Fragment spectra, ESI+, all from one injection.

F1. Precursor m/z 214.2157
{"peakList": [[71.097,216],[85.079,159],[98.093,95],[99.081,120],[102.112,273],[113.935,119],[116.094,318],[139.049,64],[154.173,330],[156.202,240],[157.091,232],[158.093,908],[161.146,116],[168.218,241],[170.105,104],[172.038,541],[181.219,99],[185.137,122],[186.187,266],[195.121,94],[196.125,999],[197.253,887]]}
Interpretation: Tentative composition C13H28NO+. A better scan would help confirm this. Much of the strong signal is not assigned to this ion. Retention time: 890 s.

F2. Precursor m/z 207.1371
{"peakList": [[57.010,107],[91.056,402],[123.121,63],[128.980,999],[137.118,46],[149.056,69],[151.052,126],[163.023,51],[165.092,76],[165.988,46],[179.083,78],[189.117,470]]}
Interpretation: Composition C13H19O2+; not identified further. A better scan would help confirm this. Much of the strong signal is not assigned to this ion. Retention time: 891 s.

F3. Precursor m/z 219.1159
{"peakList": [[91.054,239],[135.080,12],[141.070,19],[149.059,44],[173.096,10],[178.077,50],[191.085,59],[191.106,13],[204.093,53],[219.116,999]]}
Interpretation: Tentative composition C17H15+. (p = 0.51). Retention time: 891 s.
Ranked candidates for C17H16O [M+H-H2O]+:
- OCC12CCC(c3ccccc31)c1ccccc12 0.16
- 2-benzhydrylidenecyclobutan-1-ol, OC1CCC1=C(c1ccccc1)c1ccccc1 0.04
- OCC1CC2c3ccccc3C1c1ccccc12 0.03
- something else 0.77
Annotated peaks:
- m/z 91.054 C7H7+ (C10H8 lost)
- m/z 141.070 C11H9+ (C6H6 lost)
- m/z 178.077 C14H10+•
- m/z 191.085 C15H11+ (C2H4 lost)
- m/z 204.093 C16H12+•
- m/z 219.116 precursor

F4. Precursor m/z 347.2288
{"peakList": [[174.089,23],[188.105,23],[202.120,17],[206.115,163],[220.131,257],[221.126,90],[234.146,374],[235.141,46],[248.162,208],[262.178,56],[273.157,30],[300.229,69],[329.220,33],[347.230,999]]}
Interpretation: Tentative composition C18H32N2NaO3+. (p = 0.56). Retention time: 895 s.
Annotated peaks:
- m/z 174.089 C9H13NNaO+ (C9H19NO2 lost)
- m/z 188.105 C10H15NNaO+ (C8H17NO2 lost)
- m/z 202.120 C11H17NNaO+ (C7H15NO2 lost)
- m/z 206.115 C10H17NNaO2+ (C8H15NO lost)
- m/z 220.131 C11H19NNaO2+ (C7H13NO lost)
- m/z 221.126 C10H18N2NaO2+ (C8H14O lost)
- m/z 234.146 C12H21NNaO2+ (C6H11NO lost)
- m/z 235.141 C11H20N2NaO2+ (C7H12O lost)
- m/z 248.162 C13H23NNaO2+ (C5H9NO lost)
- m/z 262.178 C14H25NNaO2+ (C4H7NO lost)
- m/z 273.157 C14H22N2NaO2+ (C4H10O lost)
- m/z 329.220 C18H30N2NaO2+ (H2O lost)
- m/z 347.230 precursor

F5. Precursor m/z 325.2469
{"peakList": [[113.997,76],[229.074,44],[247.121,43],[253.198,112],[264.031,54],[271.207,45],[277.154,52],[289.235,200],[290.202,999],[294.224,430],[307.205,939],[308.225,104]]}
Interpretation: Tentative composition C18H33N2O3+. Much of the strong signal is not assigned to this ion. Retention time: 899 s.

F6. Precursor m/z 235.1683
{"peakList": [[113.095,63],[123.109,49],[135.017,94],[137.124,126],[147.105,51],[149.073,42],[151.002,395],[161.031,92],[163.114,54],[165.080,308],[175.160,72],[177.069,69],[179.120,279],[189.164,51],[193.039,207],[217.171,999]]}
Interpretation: Composition C15H23O2+; not identified further. A better scan would help confirm this. Much of the strong signal is not assigned to this ion. Retention time: 900 s.

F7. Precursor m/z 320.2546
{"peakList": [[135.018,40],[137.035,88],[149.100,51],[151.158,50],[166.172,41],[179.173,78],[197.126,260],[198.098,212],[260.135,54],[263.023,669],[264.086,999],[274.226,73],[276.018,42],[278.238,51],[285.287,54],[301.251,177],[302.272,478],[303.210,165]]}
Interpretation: Tentative composition C18H35NNaO2+. Another ion of the same compound would help confirm this. Retention time: 905 s.

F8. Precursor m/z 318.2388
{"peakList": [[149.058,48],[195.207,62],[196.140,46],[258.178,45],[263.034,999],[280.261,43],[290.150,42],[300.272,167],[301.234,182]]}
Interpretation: Composition C18H33NNaO2+; not identified further. Another ion of the same compound would help confirm this. Much of the strong signal is not assigned to this ion. Retention time: 906 s.

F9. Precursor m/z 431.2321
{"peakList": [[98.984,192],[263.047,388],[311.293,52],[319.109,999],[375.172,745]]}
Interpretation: Mass differences fit C4H8 to 375.172. Candidate ion formulas, none certain: C25H36O4P+, score 0.38. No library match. Retention time: 909 s.

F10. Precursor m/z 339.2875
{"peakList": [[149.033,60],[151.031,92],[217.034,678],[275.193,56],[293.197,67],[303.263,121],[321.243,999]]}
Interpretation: Composition C21H39O3+; not identified further. A better scan would help confirm this. Much of the strong signal is not assigned to this ion. Retention time: 918 s.

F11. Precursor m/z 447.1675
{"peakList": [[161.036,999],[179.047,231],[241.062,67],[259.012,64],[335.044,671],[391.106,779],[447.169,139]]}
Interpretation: Mass differences fit C4H8 to 391.106. Candidate ion formulas, none certain: C20H33O7P2+, score 0.38; C25H29NaO4P+, score 0.10. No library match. Retention time: 920 s.

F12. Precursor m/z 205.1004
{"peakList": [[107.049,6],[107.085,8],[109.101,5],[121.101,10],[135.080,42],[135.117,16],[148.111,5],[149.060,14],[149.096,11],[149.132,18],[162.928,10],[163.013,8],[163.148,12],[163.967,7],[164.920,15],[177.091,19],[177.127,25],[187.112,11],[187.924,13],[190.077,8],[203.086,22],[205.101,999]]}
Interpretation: Small ions: 109.101 C8H13+. No confident formula. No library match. Retention time: 925 s.

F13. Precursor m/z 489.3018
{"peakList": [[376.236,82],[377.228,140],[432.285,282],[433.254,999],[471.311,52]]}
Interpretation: Tentative composition C29H44O4P+. What was isolated is the M+2 isotope of that ion. Retention time: 928 s.

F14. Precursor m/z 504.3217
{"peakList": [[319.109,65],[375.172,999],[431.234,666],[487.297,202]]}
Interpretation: Tentative composition C29H47NO4P+. (p = 0.59). Retention time: 929 s.
Ranked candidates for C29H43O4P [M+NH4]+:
- CC(C)(C)c1cc2c(c(C(C)(C)C)c1)OP(=O)(O)Oc1c(cc(C(C)(C)C)cc1C(C)(C)C)C2 0.47
- something else 0.53
Annotated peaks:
- m/z 319.109 C17H20O4P+ (C12H27N lost)
- m/z 375.172 C21H28O4P+ (C8H19N lost)
- m/z 431.234 C25H36O4P+ (C4H11N lost)
- m/z 487.297 C29H44O4P+ (NH3 lost)

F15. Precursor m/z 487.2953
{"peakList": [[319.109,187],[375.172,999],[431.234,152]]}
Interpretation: Tentatively CC(C)(C)c1cc2c(c(C(C)(C)C)c1)OP(=O)(O)Oc1c(cc(C(C)(C)C)cc1C(C)(C)C)C2 (C29H43O4P, [M+H]+). Class: Organic phosphoric acids and derivatives. (p = 0.54). Retention time: 930 s.
Ranked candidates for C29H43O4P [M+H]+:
- CC(C)(C)c1cc2c(c(C(C)(C)C)c1)OP(=O)(O)Oc1c(cc(C(C)(C)C)cc1C(C)(C)C)C2 0.54
- CC(C)(C)c1ccc2c(C(C)(C)C)c1Cc1c(C(C)(C)C)ccc(c1C(C)(C)C)OP(=O)(O)O2 0.04
- COP1(=O)Oc2c(cc(C(C)(C)C)cc2C(C)(C)C)-c2cc(C(C)(C)C)cc(C(C)(C)C)c2O1 0.04
- CC(C)(C)c1cc2c(c(C(C)(C)C)c1)Cc1c(cc(C(C)(C)C)cc1C(C)(C)C)OP(=O)(O)O2 0.04
- something else 0.34
Annotated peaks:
- m/z 319.109 C17H20O4P+ (C12H24 lost)
- m/z 375.172 C21H28O4P+ (C8H16 lost)
- m/z 431.234 C25H36O4P+ (C4H8 lost)

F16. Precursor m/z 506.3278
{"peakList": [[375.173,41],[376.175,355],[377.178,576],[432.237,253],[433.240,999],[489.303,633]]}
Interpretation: Mass differences fit NH3 to 489.303. Candidate ion formulas, none certain: C29H48NO4S+, score 0.59. Under C29H48NO4S+: main product ions: 489.303 C29H45O4S+, 433.240 C25H37O4S+, 377.178 C21H29O4S+. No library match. Retention time: 934 s.

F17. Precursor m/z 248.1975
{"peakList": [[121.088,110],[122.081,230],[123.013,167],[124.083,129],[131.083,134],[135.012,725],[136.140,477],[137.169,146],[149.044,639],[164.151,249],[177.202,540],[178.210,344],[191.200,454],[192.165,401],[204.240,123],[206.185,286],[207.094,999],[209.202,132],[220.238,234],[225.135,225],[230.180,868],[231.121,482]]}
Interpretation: Tentative composition C14H27NNaO+. Another ion of the same compound would help confirm this. Much of the strong signal is not assigned to this ion. Retention time: 937 s.

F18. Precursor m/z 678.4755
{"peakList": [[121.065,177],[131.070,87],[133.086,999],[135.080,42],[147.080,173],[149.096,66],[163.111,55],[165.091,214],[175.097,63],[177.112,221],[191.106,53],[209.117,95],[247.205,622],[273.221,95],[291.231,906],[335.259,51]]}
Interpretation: Tentatively CCCCCCCCCc1ccc(OCCOCCOCCOCCOCCOCCOCCOCCOCCOCCO)cc1 or a related isomer (C35H64O11, [M+NH4]+). (p = 0.53). Retention time: 937 s.
Ranked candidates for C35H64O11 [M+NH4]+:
- CCCCCCCCCc1ccc(OCCOCCOCCOCCOCCOCCOCCOCCOCCOCCO)cc1 0.34
- CC(C)CC(C)CC(C)c1ccc(OCCOCCOCCOCCOCCOCCOCCOCCOCCOCCO)cc1 0.06
- CCC(C)CCC(CC)c1ccc(OCCOCCOCCOCCOCCOCCOCCOCCOCCOCCO)cc1 0.06
- CCCCCCC(C)(C)c1ccc(OCCOCCOCCOCCOCCOCCOCCOCCOCCOCCO)cc1 0.04
- CC(C)CCCCCCc1ccc(OCCOCCOCCOCCOCCOCCOCCOCCOCCOCCO)cc1 0.03
- something else 0.47
Annotated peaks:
- m/z 121.065 C8H9O+
- m/z 131.070 C6H11O3+
- m/z 133.086 C6H13O3+
- m/z 135.080 C9H11O+
- m/z 147.080 C10H11O+
- m/z 149.096 C10H13O+
- m/z 163.111 C11H15O+
- m/z 165.091 C10H13O2+
- m/z 175.097 C8H15O4+
- m/z 177.112 C8H17O4+
- m/z 191.106 C12H15O2+
- m/z 209.117 C12H17O3+
- m/z 247.205 C17H27O+
- m/z 273.221 C19H29O+
- m/z 291.231 C19H31O2+
- m/z 335.259 C21H35O3+

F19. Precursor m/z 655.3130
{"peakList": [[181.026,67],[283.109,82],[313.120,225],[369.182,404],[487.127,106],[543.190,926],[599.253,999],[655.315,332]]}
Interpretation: Mass differences fit C4H8 to 599.253. Candidate ion formulas, none certain: C33H53O9P2+, score 0.32; C40H44N2NaO5+, score 0.19. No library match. Retention time: 945 s.

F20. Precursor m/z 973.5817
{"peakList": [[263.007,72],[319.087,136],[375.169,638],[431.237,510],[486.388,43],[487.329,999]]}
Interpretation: Tentative composition C58H87O8P2+. A better scan would help confirm this. (p = 0.82). Retention time: 949 s.
Ranked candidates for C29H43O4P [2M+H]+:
- CC(C)(C)c1cc2c(c(C(C)(C)C)c1)OP(=O)(O)Oc1c(cc(C(C)(C)C)cc1C(C)(C)C)C2 0.30
- something else 0.70
Annotated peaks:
- m/z 375.169 C14H33O7P2+
- m/z 431.237 C32H31O+
- m/z 487.329 C23H53O6P2+

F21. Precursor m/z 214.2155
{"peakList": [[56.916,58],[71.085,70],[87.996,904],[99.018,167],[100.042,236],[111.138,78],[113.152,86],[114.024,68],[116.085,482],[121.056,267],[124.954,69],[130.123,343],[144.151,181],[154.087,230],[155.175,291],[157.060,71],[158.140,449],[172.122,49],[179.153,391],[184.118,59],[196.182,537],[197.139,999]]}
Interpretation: Tentative composition C13H28NO+. Much of the strong signal is not assigned to this ion. Retention time: 951 s.

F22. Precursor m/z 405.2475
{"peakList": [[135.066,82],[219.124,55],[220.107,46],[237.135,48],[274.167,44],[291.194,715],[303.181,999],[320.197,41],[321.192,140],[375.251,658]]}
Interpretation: Small ions: 135.066 C6H7N4+. Candidate ion formulas, none certain: C21H33N4O4+, score 0.39. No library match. Retention time: 954 s.

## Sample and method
Organism or sample type: Homo sapiens
Mass spectrometer: LTQ Orbitrap Velos
Treatment: icMERS-CoV infection
Material: Calu-3 2B4 cells
Time: 18 hours
Method: lipidomics, positive mode
Study: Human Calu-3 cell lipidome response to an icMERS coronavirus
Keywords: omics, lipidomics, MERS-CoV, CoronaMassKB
